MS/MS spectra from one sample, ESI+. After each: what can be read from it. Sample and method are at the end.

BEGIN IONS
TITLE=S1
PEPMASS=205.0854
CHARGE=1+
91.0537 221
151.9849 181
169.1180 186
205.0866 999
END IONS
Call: Tentative composition C12H13O3+. tR 550 s.

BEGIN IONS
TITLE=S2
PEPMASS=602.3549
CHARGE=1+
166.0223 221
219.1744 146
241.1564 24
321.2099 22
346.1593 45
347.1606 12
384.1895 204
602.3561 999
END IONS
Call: Likely Cn1c(=O)n(Cc2cc(C(C)(C)C)c(O)c(C(C)(C)C)c2)c(=O)n(Cc2cc(C(C)(C)C)c(O)c(C(C)(C)C)c2)c1=O (C34H49N3O5, [M+Na]+). Likely class: Benzene and substituted derivatives. tR 553 s.
Peak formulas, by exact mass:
- 602.3561 = C34H49N3NaO5+ (precursor)
- 384.1895 = C19H27N3NaO4+
- 241.1564 = C15H22NaO+
- 219.1744 = C15H23O+
- 166.0223 = C4H5N3NaO3+
Chance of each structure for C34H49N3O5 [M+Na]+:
- Cn1c(=O)n(Cc2cc(C(C)(C)C)c(O)c(C(C)(C)C)c2)c(=O)n(Cc2cc(C(C)(C)C)c(O)c(C(C)(C)C)c2)c1=O, p=0.77
- other, p=0.23

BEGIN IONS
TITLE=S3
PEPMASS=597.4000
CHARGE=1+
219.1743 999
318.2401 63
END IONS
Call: Likely Cn1c(=O)n(Cc2cc(C(C)(C)C)c(O)c(C(C)(C)C)c2)c(=O)n(Cc2cc(C(C)(C)C)c(O)c(C(C)(C)C)c2)c1=O (C34H49N3O5, [M+NH4]+). Likely class: Benzene and substituted derivatives. This ion alone may not settle the call. tR 556 s.
Peak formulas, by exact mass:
- 219.1743 = C15H23O+

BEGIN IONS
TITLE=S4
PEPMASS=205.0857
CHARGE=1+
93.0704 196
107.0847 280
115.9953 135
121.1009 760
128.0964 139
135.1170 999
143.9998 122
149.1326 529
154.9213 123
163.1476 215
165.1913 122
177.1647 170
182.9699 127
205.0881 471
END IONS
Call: Ion formula C12H13O3+; adduct and structure open. This scan alone may not settle the call. tR 560 s.

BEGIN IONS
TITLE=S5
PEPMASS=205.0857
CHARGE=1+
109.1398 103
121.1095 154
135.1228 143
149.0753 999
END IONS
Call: Ion formula C12H13O3+; adduct and structure open. This scan alone may not settle the call. Much of the strong signal is not assigned to this ion. tR 560 s.

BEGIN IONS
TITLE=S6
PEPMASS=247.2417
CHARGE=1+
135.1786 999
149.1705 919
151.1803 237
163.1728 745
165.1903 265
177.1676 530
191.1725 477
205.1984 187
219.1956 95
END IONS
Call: Tentative composition C18H31+. This scan alone may not settle the call. Much of the strong signal is not assigned to this ion. tR 563 s.

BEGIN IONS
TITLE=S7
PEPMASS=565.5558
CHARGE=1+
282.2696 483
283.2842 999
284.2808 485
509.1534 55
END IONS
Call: Tentative composition C36H71N2O2+. The selected precursor is its M+2 isotope peak. tR 565 s.

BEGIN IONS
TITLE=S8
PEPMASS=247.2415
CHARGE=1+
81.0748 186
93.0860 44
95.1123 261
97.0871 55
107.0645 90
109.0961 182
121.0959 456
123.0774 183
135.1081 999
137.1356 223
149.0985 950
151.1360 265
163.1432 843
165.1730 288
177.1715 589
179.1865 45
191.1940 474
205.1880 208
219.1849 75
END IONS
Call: Ion formula C18H31+; adduct and structure open. This scan alone may not settle the call. Much of the strong signal is not assigned to this ion. tR 574 s.

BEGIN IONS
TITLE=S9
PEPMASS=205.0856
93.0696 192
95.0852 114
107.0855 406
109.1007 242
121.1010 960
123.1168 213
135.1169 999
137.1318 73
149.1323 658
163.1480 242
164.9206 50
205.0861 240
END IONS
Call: Ion formula C12H13O3+; adduct and structure open. tR 576 s.

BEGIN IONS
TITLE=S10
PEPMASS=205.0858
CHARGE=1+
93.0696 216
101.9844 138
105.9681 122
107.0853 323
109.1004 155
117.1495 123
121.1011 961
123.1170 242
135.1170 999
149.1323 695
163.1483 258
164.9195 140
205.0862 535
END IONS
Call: Tentative composition C12H13O3+. This scan alone may not settle the call. tR 585 s.

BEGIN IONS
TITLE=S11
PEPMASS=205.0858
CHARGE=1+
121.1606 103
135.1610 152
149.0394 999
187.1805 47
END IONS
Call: Ion C12H13O3+, likely [M+H]+ of C12H12O3; structure open. tR 586 s.

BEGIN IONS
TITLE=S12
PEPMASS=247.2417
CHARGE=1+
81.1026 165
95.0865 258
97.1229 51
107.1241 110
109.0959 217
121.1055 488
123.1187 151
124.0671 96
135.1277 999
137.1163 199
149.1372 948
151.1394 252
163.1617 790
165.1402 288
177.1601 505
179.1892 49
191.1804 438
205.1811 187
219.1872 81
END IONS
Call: Tentative composition C18H31+. Much of the strong signal is not assigned to this ion. tR 589 s.

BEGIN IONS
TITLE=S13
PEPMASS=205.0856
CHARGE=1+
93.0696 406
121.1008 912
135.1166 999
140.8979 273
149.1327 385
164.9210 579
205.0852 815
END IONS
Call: Ion formula C12H13O3+; adduct and structure open. This scan alone may not settle the call. tR 595 s.

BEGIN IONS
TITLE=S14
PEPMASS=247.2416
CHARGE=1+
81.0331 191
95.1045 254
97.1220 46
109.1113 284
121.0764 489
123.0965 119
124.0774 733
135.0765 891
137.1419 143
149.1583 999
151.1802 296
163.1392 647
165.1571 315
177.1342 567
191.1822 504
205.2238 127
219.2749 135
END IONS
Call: Ion formula C18H31+; adduct and structure open. This scan alone may not settle the call. Much of the strong signal is not assigned to this ion. tR 602 s.

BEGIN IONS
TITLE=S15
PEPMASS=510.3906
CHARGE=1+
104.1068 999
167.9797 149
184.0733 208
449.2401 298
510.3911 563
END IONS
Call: A weak lead: LPC O-18:0, C26H56NO6P, [M+H]+. tR 602 s.
Peak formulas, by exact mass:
- 510.3911 = C26H57NO6P+ (precursor)
- 184.0733 = C5H15NO4P+
- 104.1068 = C5H14NO+

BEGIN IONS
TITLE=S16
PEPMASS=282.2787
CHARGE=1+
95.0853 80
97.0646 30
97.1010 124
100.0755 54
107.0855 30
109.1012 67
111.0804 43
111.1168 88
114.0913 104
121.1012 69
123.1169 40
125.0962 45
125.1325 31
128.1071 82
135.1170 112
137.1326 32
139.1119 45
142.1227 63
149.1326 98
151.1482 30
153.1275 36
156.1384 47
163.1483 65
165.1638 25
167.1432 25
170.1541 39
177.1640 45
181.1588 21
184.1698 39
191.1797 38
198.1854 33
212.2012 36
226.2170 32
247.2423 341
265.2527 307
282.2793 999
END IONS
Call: A weak lead: FA 18:1 amide, C18H35NO, [M+H]+. tR 641 s.
Peak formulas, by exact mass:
- 282.2793 = C18H36NO+ (precursor)
- 265.2527 = C18H33O+
- 247.2423 = C18H31+
- 226.2170 = C14H28NO+
- 212.2012 = C13H26NO+
- 198.1854 = C12H24NO+
- 184.1698 = C11H22NO+
- 181.1588 = C12H21O+
- 170.1541 = C10H20NO+
- 167.1432 = C11H19O+
- 165.1638 = C12H21+
- 156.1384 = C9H18NO+
- 153.1275 = C10H17O+
- 151.1482 = C11H19+
- 149.1326 = C11H17+
- 142.1227 = C8H16NO+
- 139.1119 = C9H15O+
- 137.1326 = C10H17+
- 135.1170 = C10H15+
- 128.1071 = C7H14NO+
- 125.1325 = C9H17+
- 125.0962 = C8H13O+
- 123.1169 = C9H15+
- 121.1012 = C9H13+
- 114.0913 = C6H12NO+
- 111.1168 = C8H15+
- 111.0804 = C7H11O+
- 109.1012 = C8H13+
- 107.0855 = C8H11+
- 100.0755 = C5H10NO+
- 97.1010 = C7H13+
- 97.0646 = C6H9O+
- 95.0853 = C7H11+

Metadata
Source: Homo sapiens
Study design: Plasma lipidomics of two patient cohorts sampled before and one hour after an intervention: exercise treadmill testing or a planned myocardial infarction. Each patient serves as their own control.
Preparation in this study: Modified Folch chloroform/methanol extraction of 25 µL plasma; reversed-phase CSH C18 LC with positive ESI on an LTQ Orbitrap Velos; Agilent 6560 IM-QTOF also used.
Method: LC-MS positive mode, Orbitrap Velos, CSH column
Material: plasma
Extract: modified Folch chloroform/methanol
Dataset: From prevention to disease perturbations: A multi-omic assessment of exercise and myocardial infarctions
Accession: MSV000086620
